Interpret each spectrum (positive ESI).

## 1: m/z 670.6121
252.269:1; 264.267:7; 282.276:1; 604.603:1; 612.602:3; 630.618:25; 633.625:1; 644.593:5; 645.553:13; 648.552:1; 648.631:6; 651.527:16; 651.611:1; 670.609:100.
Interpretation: Tentatively the lipid Cer 42:2;O2 (C42H81NO3, [M+Na]+). This ion alone may not settle the call. (p = 0.52). Eluted at 507 s.
Assigned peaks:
- 612.602 C40H79NNaO+ (C2H2O2 lost)
- 644.593 C40H79NNaO3+ (C2H2 lost)
- 670.609 C42H81NNaO3+ precursor

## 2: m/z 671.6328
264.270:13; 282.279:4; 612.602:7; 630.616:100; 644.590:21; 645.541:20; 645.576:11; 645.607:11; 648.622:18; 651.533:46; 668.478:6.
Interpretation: Reads as inorganic or metal-containing ion. (p = 0.65). Eluted at 507 s.

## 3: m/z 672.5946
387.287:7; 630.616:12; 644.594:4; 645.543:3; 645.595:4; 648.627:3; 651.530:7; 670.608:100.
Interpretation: Reads as inorganic or metal-containing ion. (p = 0.65). Eluted at 508 s.

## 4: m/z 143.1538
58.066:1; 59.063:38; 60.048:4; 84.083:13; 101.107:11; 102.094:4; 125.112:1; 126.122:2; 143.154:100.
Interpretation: Tentative composition C8H19N2+. The call may need more than this one scan. Eluted at 519 s.

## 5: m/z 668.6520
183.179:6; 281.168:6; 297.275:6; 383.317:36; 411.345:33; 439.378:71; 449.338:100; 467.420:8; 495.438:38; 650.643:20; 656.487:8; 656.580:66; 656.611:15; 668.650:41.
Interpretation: Tentative composition C42H86NO4+. This scan alone may not settle the call. Much of the strong signal is not assigned to this ion. Eluted at 520 s.

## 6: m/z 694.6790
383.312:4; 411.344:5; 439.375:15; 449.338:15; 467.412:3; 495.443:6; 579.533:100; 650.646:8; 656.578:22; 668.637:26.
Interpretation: Formula candidates: C43H88N3O3+ (44% of fragment height). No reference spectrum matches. Eluted at 520 s.

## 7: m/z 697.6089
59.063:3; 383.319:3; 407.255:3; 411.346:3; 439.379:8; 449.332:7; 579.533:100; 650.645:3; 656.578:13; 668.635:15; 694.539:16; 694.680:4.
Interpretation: Reads as inorganic or metal-containing ion. (p = 0.80). Eluted at 520 s.

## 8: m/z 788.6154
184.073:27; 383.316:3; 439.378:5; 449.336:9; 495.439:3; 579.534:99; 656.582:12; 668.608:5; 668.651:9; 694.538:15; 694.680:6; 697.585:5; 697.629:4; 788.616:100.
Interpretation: C44H87NO8P+; most likely C44H86NO8P as [M+H]+. No structure assigned. (p = 0.74). Eluted at 520 s.
Assigned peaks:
- 184.073 C5H15NO4P+
- 439.378 C27H51O4+
- 449.336 C24H50O5P+
- 579.534 C37H71O4+
- 668.608 C41H83NO3P+ (C3H4O5 lost)
- 668.651 C42H86NO4+ (C2HO4P lost)
- 694.538 C37H77NO8P+ (C7H10 lost)
- 788.616 C44H87NO8P+ precursor

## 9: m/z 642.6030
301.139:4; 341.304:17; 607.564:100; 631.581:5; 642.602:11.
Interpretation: Tentative composition C39H80NO5+. Eluted at 530 s.
Assigned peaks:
- 341.304 C21H41O3+
- 607.564 C39H75O4+ (H2O + NH3 lost)
- 642.602 C39H80NO5+ precursor

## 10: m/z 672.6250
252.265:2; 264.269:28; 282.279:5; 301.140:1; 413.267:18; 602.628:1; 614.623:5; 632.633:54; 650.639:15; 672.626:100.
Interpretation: C42H83NNaO3+; most likely C42H83NO3 as [M+Na]+. No structure assigned. Class: Sphingolipids. (p = 0.95). Eluted at 533 s.
Assigned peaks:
- 264.269 C18H34N+
- 282.279 C18H36NO+
- 672.626 C42H83NNaO3+ precursor

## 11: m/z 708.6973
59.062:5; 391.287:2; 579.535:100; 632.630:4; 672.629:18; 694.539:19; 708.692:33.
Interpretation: Formula candidates: C49H90NO+ (40% of fragment height). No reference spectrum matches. Eluted at 534 s.

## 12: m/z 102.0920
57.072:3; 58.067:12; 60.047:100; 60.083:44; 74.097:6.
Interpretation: Tentative composition C5H12NO+. Eluted at 535 s.

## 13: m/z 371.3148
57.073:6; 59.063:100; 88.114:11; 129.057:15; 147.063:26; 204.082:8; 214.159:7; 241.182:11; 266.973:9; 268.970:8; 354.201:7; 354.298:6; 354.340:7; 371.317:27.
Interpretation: Tentative composition C22H43O4+. This scan alone may not settle the call. Eluted at 535 s.

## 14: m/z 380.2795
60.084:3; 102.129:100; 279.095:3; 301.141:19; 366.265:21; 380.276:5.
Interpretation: Formula candidates: C22H38NO4+ (67% of fragment height). If right, neutral C22H37NO4, [M+H]+. Under C22H38NO4+: peaks explained: 366.265 C21H36NO4+, 102.129 C6H16N+. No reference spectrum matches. Eluted at 540 s.

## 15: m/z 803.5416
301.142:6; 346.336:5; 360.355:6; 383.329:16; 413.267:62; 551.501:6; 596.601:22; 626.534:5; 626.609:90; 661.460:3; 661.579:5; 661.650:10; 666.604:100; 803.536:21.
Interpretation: Tentative composition C48H76NaO8+. Much of the strong signal is not assigned to this ion. Eluted at 543 s.

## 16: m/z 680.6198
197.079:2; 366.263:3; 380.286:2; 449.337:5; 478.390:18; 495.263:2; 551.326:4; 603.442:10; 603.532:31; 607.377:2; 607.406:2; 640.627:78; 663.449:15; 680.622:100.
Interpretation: Formula candidates: C42H82NO5+ (42% of fragment height). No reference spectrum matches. Eluted at 564 s.

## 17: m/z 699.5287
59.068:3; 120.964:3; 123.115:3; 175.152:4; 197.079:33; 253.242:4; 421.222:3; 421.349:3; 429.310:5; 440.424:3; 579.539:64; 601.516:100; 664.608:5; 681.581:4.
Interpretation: Reads as inorganic or metal-containing ion. (p = 0.80). Eluted at 566 s.

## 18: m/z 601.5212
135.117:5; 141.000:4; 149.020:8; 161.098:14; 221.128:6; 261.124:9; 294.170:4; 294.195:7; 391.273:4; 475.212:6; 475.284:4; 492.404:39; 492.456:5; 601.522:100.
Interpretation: Fragments with one fitting formula: 135.117 C10H15+. Formula: undetermined. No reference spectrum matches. Eluted at 569 s.

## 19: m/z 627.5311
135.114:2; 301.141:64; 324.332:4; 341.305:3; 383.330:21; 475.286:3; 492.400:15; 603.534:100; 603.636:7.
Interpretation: Formula candidates: C41H71O4+ (61% of fragment height). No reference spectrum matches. Eluted at 580 s.

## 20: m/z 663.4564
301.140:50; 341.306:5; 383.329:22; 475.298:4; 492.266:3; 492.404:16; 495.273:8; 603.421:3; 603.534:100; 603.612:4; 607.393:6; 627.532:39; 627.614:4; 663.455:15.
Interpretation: Tentative composition C42H64O4P+. This scan alone may not settle the call. Much of the strong signal is not assigned to this ion. Eluted at 580 s.

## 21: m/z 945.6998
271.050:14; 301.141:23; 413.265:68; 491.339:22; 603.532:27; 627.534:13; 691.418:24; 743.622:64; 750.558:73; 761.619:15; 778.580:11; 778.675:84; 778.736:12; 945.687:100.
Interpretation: Tentative composition C61H94NaO6+. This ion alone may not settle the call. (p = 0.78). Eluted at 581 s.
Assigned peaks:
- 301.141 C16H22NaO4+
- 413.265 C24H38NaO4+
- 491.339 C29H47O6+
- 743.622 C47H83O6+
- 945.687 C61H94NaO6+ precursor

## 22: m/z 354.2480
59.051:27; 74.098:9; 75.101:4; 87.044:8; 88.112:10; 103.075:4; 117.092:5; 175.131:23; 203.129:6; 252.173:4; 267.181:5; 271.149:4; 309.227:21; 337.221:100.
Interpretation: Precursor loses NH3 to 337.221, CH3NO to 309.227. Formula candidates: C16H36NO7+ (49% of fragment height). Under C16H36NO7+: fragments: 337.221 C16H33O7+, 309.227 C15H33O6+, 267.181 C12H27O6+, 87.044 C4H7O2+. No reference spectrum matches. Eluted at 582 s.

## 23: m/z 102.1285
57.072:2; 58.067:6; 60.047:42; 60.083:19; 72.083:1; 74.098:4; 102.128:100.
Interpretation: Tentative composition C6H16N+. Eluted at 585 s.

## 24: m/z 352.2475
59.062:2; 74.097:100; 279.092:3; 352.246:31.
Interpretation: The ion is C20H34NO4+. This scan alone may not settle the call. (p = 0.93). Eluted at 585 s.
Assigned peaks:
- 74.097 C4H12N+
- 352.246 C20H34NO4+ precursor

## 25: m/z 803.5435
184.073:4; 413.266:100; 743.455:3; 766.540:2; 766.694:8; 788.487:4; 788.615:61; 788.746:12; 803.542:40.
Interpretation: Tentative composition C48H76NaO8+. (p = 0.75). Eluted at 589 s.

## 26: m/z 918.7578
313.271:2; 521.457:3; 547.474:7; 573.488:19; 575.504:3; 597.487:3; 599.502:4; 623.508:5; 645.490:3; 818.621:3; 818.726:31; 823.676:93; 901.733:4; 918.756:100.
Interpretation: Tentative composition C59H100NO6+. (p = 0.71). Eluted at 594 s.
Assigned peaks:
- 573.488 C37H65O4+
- 818.726 C51H96NO6+ (C8H4 lost)
- 823.676 C53H91O6+ (C6H9N lost)
- 901.733 C59H97O6+ (NH3 lost)
- 918.756 C59H100NO6+ precursor

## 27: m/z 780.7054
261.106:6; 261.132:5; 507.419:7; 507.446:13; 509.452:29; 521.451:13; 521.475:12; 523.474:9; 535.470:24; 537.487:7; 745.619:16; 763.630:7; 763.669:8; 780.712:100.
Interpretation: The ion is C48H94NO6+. Eluted at 595 s.

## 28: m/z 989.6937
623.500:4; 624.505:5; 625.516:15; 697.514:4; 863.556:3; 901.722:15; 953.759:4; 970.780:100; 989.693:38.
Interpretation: Tentative composition C63H98KO6+. This ion alone may not settle the call. Much of the strong signal is not assigned to this ion. Eluted at 599 s.

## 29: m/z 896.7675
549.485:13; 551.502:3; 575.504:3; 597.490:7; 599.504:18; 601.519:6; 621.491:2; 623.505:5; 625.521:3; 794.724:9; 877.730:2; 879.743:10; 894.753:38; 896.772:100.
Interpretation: The ion is C57H102NO6+. Class: Glycerolipids. (p = 1.00). Eluted at 604 s.
Assigned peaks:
- 549.485 C35H65O4+
- 551.502 C35H67O4+
- 575.504 C37H67O4+
- 597.490 C39H65O4+
- 599.504 C39H67O4+
- 601.519 C39H69O4+
- 623.505 C41H67O4+
- 625.521 C41H69O4+
- 794.724 C49H96NO6+ (C8H6 lost)
- 879.743 C57H99O6+ (NH3 lost)
- 896.772 C57H102NO6+ precursor

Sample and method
Source: Mus musculus
Material: retinal tissue
Time: 1 year old
Genotype: Abca1/Abcg1 double knockout, rod specific
Project: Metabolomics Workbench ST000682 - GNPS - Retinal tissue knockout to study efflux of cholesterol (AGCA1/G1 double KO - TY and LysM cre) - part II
Tags: Metabolomics Workbench, ST000682, MS analysis
Repository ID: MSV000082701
